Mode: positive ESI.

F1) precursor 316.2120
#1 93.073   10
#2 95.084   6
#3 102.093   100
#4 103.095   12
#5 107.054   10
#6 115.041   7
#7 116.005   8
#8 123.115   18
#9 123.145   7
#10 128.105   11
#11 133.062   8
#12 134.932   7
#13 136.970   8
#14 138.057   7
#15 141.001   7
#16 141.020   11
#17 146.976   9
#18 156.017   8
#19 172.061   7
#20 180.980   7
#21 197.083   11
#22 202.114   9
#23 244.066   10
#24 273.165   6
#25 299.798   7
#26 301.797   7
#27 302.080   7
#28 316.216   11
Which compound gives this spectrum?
Best ion formula, uncertain: C16H30NO5+. This scan alone may not settle the call. Confidence 0.78. Eluted at 2.9 min.
Fragment ions: 95.084: C7H11+ | 102.093: C5H12NO+ | 123.115: C9H15+ (C7H15NO5 lost) | 141.020: C6H5O4+ (C10H25NO lost) | 172.061: C7H10NO4+ (C9H20O lost)
Ranked candidates: 0.10 COC(=O)CCC(=O)OCCN1C(C)(C)CC(O)CC1(C)C as [M+H]+ | 0.05 CCC=CC[N+](C)(CCOC)CCOC(=O)CCC(=O)OC as [M]+ | 0.03 COC(=O)CCC(=O)OCCN1C(C)(C)CCC(O)C1(C)C as [M+H]+ | 0.82 something else

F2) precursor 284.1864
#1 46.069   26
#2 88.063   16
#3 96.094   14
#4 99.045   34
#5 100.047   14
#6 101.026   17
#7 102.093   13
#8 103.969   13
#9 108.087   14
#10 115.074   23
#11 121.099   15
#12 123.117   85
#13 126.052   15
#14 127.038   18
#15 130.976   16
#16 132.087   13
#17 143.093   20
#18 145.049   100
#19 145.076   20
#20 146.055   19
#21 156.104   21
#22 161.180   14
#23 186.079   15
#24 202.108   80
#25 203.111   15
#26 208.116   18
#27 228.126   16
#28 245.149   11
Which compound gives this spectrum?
Best ion formula, uncertain: C15H26NO4+. Confidence 0.57. Eluted at 3.1 min.
Fragment ions: 99.045: C5H7O2+ (C10H19NO2 lost) | 102.093: C5H12NO+ (C10H14O3 lost) | 115.074: C6H11O2+ (C9H15NO2 lost) | 123.117: C9H15+ (C6H11NO4 lost) | 127.038: C6H7O3+ (C9H19NO lost) | 145.049: C6H9O4+ (C9H17N lost) | 202.108: C9H16NO4+ (C6H10 lost)

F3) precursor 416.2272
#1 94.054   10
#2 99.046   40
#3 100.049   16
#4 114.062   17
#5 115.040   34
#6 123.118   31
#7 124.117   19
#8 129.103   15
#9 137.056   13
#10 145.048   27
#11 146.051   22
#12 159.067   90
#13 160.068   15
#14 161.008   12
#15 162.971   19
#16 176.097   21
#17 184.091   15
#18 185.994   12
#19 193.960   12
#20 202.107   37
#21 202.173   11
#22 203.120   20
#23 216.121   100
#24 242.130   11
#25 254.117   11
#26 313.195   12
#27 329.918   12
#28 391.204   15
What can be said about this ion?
Ion C20H34NO8+, likely [M+H]+ of C20H33NO8; structure open. This scan alone may not settle the call. Confidence 0.89. Eluted at 3.1 min.
Fragment ions: 115.040: C5H7O3+ | 123.118: C9H15+ | 145.048: C6H9O4+ | 161.008: C5H5O6+ | 202.107: C9H16NO4+ | 216.121: C10H18NO4+
Ranked candidates for C20H33NO8 [M+H]+: 0.14 COC(=O)CCC(=O)OCCN1C(C)(C)CC(OC(=O)CCC(=O)O)CC1(C)C (in silico) | 0.86 something else

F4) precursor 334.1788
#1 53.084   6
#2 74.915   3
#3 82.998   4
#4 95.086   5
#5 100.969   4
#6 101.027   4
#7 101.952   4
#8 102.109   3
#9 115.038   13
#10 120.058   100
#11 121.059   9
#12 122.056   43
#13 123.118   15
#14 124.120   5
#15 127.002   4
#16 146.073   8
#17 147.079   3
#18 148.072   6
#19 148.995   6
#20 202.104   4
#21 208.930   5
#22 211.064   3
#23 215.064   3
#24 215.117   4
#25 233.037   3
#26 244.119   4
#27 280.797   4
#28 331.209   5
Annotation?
Ion C20H25NNaO2+, likely [M+Na]+ of C20H25NO2; structure open. Another ion of the same compound would help confirm this. Confidence 0.83. Eluted at 3.2 min.
Fragment ions: 95.086: C7H11+ | 122.056: C5H9NNaO+ | 123.118: C9H15+ | 148.072: C7H11NNaO+ (C13H14O lost)

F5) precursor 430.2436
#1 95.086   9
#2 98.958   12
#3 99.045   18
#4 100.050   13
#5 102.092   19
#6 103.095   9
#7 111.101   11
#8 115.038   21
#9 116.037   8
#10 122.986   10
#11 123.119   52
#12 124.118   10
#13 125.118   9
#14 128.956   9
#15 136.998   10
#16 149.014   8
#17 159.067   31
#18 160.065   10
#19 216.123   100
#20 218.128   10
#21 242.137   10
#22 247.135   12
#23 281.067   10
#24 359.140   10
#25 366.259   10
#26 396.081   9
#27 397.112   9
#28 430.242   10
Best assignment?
[M+H]+ of C21H35NO8, probably COC(=O)CCC(=O)OCCN1C(C)(C)CC(OC(=O)CCC(=O)OC)CC1(C)C. This scan alone may not settle the call. Confidence 0.72. Eluted at 3.4 min.
Fragment ions: 95.086: C7H11+ | 99.045: C5H7O2+ | 102.092: C5H12NO+ | 115.038: C5H7O3+ (piece *C(=O)CCC(=O)OC) | 216.123: C10H18NO4+ | 242.137: C12H20NO4+ (C9H16O4 lost) | 430.242: C21H36NO8+ (precursor)
Ranked candidates for C21H35NO8 [M+H]+: 0.72 COC(=O)CCC(=O)OCCN1C(C)(C)CC(OC(=O)CCC(=O)OC)CC1(C)C | 0.28 something else

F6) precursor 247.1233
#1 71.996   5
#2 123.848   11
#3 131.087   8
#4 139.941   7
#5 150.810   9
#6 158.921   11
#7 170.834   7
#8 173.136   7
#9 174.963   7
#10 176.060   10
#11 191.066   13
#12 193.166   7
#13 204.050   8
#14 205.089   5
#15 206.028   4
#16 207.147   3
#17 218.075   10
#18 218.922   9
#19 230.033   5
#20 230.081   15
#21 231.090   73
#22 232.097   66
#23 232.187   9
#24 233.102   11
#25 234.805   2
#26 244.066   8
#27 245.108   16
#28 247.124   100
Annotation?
Ion C17H15N2+, likely [M+H]+ of C17H14N2; structure open. Confidence 0.85. Eluted at 4.1 min.
Fragment ions: 231.090: C16H11N2+ (CH4 lost) | 247.124: C17H15N2+ (precursor)
Ranked candidates for C17H14N2 [M+H]+: 0.10 Ellipticine, Cc1c2ccncc2c(C)c2c1[nH]c1ccccc12 | 0.05 5,11-dimethyl-10H-pyrido[3,4-b]carbazole, Cc1c2cnccc2c(C)c2c1[nH]c1ccccc12 | 0.04 Olivacine, Cc1[nH]ccc2c(C)c3nc4ccccc4c3cc12 | 0.81 something else

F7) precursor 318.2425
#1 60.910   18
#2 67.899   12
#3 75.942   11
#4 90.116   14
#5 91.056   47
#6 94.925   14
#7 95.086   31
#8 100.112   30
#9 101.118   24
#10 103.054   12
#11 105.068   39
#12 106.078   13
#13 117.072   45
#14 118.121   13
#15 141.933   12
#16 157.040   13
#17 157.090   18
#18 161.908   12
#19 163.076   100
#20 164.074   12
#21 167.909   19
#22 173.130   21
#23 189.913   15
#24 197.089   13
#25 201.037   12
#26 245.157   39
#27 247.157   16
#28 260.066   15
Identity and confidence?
drofenine, CCN(CC)CCOC(=O)C(c1ccccc1)C1CCCCC1; C20H31NO2, [M+H]+. No standard was run. Much of the strong signal is not assigned to this ion. Eluted at 4.3 min.

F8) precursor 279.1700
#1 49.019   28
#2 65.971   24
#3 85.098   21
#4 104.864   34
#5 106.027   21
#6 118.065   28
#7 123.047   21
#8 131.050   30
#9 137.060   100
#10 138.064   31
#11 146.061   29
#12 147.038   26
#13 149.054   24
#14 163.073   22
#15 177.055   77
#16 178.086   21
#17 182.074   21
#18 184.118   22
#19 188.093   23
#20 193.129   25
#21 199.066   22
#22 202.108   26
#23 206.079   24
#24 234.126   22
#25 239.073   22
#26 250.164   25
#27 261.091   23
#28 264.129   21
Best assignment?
[M+H]+ of C15H22N2O3; best candidate, uncertain: RO 20-1724, CCCCOc1cc(CC2CNC(=O)N2)ccc1OC. Confidence 0.58. Eluted at 4.3 min.
Fragment ions: 106.027: C6H4NO+ (C9H19NO2 lost) | 118.065: C8H8N+ (C7H15NO3 lost) | 131.050: C9H7O+ (C6H16N2O2 lost) | 137.060: C8H9O2+ (C7H14N2O lost) | 146.061: C9H8NO+ (C6H15NO2 lost) | 163.073: C10H11O2+ (C5H12N2O lost) | 177.055: C10H9O3+ (C5H14N2 lost) | 178.086: C10H12NO2+ (C5H11NO lost) | 206.079: C11H12NO3+ (C4H11N lost)
Ranked candidates for C15H22N2O3 [M+H]+: 0.58 RO 20-1724, CCCCOc1cc(CC2CNC(=O)N2)ccc1OC | 0.42 something else

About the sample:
MS platform: maXis
Run details: dose: 10 µM; run type: standard; extract: methanol
Study: NIH Pharmacologically Active Library
MassIVE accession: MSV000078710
